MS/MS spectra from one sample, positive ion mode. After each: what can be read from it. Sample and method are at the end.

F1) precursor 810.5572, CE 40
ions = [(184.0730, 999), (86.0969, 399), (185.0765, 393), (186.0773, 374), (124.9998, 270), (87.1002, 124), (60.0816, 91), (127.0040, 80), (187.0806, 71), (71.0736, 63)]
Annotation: Ion formula probably C45H81NO9P+. The spectrum may be mixed. Retention time: 384 s.
Assigned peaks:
- m/z 60.0816 C3H10N+
- m/z 86.0969 C5H12N+
- m/z 124.9998 C2H6O4P+
- m/z 186.0773 C8H12NO4+

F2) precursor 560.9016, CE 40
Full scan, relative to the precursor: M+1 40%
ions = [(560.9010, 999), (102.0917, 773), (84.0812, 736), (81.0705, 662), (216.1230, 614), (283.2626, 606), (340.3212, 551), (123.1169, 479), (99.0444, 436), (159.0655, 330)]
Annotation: By mass alone: 123.1169 C9H15+, 84.0812 C5H10N+, 81.0705 C6H9+. Possible markers: 84.0812 (lysine or pipecolate immonium). No confident formula. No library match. Retention time: 379 s.

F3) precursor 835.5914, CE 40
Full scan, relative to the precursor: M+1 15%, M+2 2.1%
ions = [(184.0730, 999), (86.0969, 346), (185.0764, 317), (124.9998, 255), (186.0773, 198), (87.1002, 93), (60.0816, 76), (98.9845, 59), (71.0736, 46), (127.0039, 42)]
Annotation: Ion formula probably C47H84N2O8P+. Retention time: 390 s.
Assigned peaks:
- m/z 60.0816 C3H10N+
- m/z 86.0969 C5H12N+
- m/z 98.9845 H4O4P+
- m/z 124.9998 C2H6O4P+

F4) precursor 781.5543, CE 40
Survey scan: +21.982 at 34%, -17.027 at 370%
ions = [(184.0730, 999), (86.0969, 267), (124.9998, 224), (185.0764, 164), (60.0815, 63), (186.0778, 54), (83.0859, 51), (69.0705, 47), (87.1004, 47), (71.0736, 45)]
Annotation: Ion formula C42H80NNaO8P+; adduct and structure open. What was isolated is the M+1 isotope of that ion. Retention time: 389 s.

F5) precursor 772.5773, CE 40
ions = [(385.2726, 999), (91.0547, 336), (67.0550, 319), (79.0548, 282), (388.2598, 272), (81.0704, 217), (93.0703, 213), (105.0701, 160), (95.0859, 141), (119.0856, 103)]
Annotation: By mass alone: 119.0856 C9H11+, 105.0701 C8H9+, 95.0859 C7H11+, 93.0703 C7H9+, 91.0547 C7H7+, 81.0704 C6H9+, 79.0548 C6H7+, 67.0550 C5H7+. Possible markers: 91.0547 (benzyl or tropylium). No confident formula. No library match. The spectrum may be mixed. Retention time: 381 s.

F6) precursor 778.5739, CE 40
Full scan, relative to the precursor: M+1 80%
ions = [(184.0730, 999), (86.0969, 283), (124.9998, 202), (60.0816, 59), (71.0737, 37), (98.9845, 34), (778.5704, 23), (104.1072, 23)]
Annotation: Ion formula probably C45H81NO7P+. Retention time: 385 s.
Assigned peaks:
- m/z 60.0816 C3H10N+
- m/z 86.0969 C5H12N+
- m/z 124.9998 C2H6O4P+
- m/z 778.5704 precursor

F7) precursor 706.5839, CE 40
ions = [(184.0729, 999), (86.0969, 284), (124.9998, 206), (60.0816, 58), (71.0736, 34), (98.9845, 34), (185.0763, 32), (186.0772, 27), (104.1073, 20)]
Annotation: By mass alone: 86.0969 C5H12N+, 60.0816 C3H10N+. Formula candidates: C38H81N3O6P+ (score 0.25, explains 100%). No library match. The spectrum may be mixed. Retention time: 383 s.

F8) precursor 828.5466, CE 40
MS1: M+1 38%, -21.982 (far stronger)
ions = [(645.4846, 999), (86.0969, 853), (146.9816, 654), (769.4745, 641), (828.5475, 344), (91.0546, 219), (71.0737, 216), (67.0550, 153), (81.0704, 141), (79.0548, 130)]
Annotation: Ion C46H80NNaO8P+, likely [M+Na]+ of C46H80NO8P; structure open. Retention time: 383 s.
Assigned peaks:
- m/z 67.0550 C5H7+
- m/z 79.0548 C6H7+
- m/z 81.0704 C6H9+
- m/z 86.0969 C5H12N+
- m/z 91.0546 C7H7+
- m/z 146.9816 C2H5NaO4P+
- m/z 828.5475 precursor

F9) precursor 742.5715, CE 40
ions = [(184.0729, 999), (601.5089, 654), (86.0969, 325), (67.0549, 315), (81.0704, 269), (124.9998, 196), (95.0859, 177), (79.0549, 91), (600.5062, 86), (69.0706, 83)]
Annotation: Probably PC O-34:3, C42H80NO7P, as [M+H]+. The spectrum may be mixed. Retention time: 385 s.
Assigned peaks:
- m/z 67.0549 C5H7+
- m/z 69.0706 C5H9+
- m/z 79.0549 C6H7+
- m/z 81.0704 C6H9+
- m/z 86.0969 C5H12N+
- m/z 95.0859 C7H11+
- m/z 124.9998 C2H6O4P+

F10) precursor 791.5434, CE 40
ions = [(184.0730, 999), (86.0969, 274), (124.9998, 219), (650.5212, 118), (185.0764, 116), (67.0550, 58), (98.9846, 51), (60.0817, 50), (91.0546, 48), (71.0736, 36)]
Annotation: Ion formula probably C45H77NO8P+. What was isolated is the M+1 isotope of that ion. The spectrum may be mixed. Retention time: 387 s.

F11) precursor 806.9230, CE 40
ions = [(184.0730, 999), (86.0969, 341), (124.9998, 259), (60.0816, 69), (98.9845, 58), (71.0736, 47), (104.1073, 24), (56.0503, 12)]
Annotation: By mass alone: 86.0969 C5H12N+, 60.0816 C3H10N+. No confident formula. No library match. The spectrum may be mixed. Retention time: 382 s.

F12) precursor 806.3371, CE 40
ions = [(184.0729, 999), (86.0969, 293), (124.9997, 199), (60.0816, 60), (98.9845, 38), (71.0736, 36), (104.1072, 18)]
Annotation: By mass alone: 86.0969 C5H12N+, 60.0816 C3H10N+. No confident formula. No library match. The spectrum may be mixed. Retention time: 379 s.

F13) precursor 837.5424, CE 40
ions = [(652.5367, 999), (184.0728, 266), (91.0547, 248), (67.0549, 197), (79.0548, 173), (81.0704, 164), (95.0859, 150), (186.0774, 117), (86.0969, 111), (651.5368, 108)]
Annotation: By mass alone: 95.0859 C7H11+, 91.0547 C7H7+, 86.0969 C5H12N+, 81.0704 C6H9+, 79.0548 C6H7+, 67.0549 C5H7+. Possible markers: 91.0547 (benzyl or tropylium). No confident formula. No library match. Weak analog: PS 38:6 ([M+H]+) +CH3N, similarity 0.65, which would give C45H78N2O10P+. Retention time: 387 s.

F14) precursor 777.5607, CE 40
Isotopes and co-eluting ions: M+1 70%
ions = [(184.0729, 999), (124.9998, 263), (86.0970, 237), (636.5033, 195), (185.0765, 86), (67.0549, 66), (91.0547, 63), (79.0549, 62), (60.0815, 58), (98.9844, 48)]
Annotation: Ion formula probably C45H79NO7P+. Retention time: 379 s.

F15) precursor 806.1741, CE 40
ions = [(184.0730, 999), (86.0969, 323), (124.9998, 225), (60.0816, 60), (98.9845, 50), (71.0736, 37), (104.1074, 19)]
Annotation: By mass alone: 86.0969 C5H12N+, 60.0816 C3H10N+. No confident formula. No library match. The spectrum may be mixed. Retention time: 382 s.

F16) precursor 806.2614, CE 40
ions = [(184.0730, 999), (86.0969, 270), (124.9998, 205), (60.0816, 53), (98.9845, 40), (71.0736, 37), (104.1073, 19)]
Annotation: By mass alone: 86.0969 C5H12N+, 60.0816 C3H10N+. No confident formula. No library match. The spectrum may be mixed. Retention time: 383 s.

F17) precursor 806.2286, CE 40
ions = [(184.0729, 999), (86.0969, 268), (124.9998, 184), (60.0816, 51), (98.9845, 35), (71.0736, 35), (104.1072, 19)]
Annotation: By mass alone: 86.0969 C5H12N+, 60.0816 C3H10N+. No confident formula. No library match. The spectrum may be mixed. Retention time: 384 s.

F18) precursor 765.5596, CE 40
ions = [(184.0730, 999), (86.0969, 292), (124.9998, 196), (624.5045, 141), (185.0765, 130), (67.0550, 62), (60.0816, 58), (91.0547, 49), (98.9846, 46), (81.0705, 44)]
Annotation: Probably PC O-36:6, C44H78NO7P, as [M+H]+. What was isolated is the M+1 isotope of that ion. The spectrum may be mixed. Retention time: 381 s.

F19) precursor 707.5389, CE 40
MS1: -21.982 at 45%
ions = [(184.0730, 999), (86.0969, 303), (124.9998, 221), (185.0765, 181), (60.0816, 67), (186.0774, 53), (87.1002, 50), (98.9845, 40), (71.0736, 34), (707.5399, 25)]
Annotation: Probably PC 30:0, C38H76NO8P, as [M+H]+. What was isolated is the M+1 isotope of that ion. Retention time: 381 s.

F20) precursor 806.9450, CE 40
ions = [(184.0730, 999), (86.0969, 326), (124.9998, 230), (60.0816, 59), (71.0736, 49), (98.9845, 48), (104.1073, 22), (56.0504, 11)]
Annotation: By mass alone: 86.0969 C5H12N+, 60.0816 C3H10N+. No confident formula. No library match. The spectrum may be mixed. Retention time: 381 s.

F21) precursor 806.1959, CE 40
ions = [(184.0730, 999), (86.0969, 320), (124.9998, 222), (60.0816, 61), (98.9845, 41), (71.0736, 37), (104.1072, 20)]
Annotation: By mass alone: 86.0969 C5H12N+, 60.0816 C3H10N+. No confident formula. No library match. The spectrum may be mixed. Retention time: 381 s.

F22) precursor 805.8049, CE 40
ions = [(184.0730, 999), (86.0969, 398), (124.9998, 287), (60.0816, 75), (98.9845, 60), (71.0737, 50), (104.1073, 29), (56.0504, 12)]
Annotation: By mass alone: 86.0969 C5H12N+, 60.0816 C3H10N+. No confident formula. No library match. The spectrum may be mixed. Retention time: 379 s.

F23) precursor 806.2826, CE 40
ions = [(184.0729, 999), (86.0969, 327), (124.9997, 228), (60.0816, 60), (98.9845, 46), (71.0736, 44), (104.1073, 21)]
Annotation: By mass alone: 86.0969 C5H12N+, 60.0816 C3H10N+. No confident formula. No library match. The spectrum may be mixed. Retention time: 385 s.

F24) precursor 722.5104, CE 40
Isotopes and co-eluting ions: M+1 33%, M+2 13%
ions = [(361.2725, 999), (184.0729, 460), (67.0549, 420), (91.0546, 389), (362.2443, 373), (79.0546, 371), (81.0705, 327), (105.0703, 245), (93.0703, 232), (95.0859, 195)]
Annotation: Ion formula probably C41H73NO7P+. Class: Glycerophospholipids. Retention time: 391 s.
Assigned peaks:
- m/z 67.0549 C5H7+
- m/z 79.0546 C6H7+
- m/z 81.0705 C6H9+
- m/z 91.0546 C7H7+
- m/z 93.0703 C7H9+
- m/z 95.0859 C7H11+
- m/z 105.0703 C8H9+
- m/z 361.2725 C23H37O3+
- m/z 362.2443 C18H37NO4P+

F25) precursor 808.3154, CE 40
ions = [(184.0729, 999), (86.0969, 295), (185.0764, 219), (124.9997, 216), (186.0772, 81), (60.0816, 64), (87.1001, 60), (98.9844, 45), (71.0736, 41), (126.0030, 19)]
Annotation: By mass alone: 86.0969 C5H12N+, 60.0816 C3H10N+. No confident formula. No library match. The spectrum may be mixed. Retention time: 379 s.

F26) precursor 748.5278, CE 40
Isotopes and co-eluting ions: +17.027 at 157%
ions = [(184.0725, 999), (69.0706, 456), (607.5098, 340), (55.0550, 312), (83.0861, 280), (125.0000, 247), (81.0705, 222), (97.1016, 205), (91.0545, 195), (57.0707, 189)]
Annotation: Ion formula C43H75NO7P+; adduct and structure open. Class: Glycerophospholipids. This scan alone may not settle the call. Retention time: 385 s.
Assigned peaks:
- m/z 55.0550 C4H7+
- m/z 57.0707 C4H9+
- m/z 69.0706 C5H9+
- m/z 81.0705 C6H9+
- m/z 83.0861 C6H11+
- m/z 91.0545 C7H7+
- m/z 97.1016 C7H13+
- m/z 125.0000 C2H6O4P+
- m/z 607.5098 C41H67O3+ (C2H8NO4P lost)

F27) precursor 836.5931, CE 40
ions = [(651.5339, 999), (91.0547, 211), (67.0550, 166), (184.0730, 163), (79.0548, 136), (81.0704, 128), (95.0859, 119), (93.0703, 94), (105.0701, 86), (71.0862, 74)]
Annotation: Ion formula probably C40H86NO16+. The call may need more than this one scan. The spectrum may be mixed. Retention time: 391 s.
Assigned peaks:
- m/z 67.0550 C5H7+
- m/z 71.0862 C5H11+
- m/z 79.0548 C6H7+
- m/z 81.0704 C6H9+
- m/z 91.0547 C7H7+
- m/z 93.0703 C7H9+
- m/z 95.0859 C7H11+
- m/z 105.0701 C8H9+

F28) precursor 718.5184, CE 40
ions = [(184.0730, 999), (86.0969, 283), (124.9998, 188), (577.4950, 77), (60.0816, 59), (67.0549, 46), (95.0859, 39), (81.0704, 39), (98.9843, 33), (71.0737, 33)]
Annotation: By mass alone: 86.0969 C5H12N+, 60.0816 C3H10N+. No confident formula. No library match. The spectrum may be mixed. Retention time: 387 s.

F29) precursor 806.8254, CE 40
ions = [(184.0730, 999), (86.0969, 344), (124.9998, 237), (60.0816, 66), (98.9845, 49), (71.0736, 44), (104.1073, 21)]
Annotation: By mass alone: 86.0969 C5H12N+, 60.0816 C3H10N+. No confident formula. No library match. Retention time: 381 s.

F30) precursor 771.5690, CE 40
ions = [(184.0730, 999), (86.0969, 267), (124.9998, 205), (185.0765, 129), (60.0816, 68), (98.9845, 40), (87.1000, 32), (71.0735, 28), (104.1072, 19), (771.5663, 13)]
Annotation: By mass alone: 86.0969 C5H12N+, 60.0816 C3H10N+. No confident formula. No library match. Retention time: 378 s.

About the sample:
Source: Mus musculus
Instrument: Thermo Q Exactive Plus Orbitrap
Time: 2 weeks post-surgery
Treatment: transverse aortic constriction
Method: positive ion mode, reversed phase C18
Material: heart
Genotype: Fgf21 floxed control (wild type)
Title: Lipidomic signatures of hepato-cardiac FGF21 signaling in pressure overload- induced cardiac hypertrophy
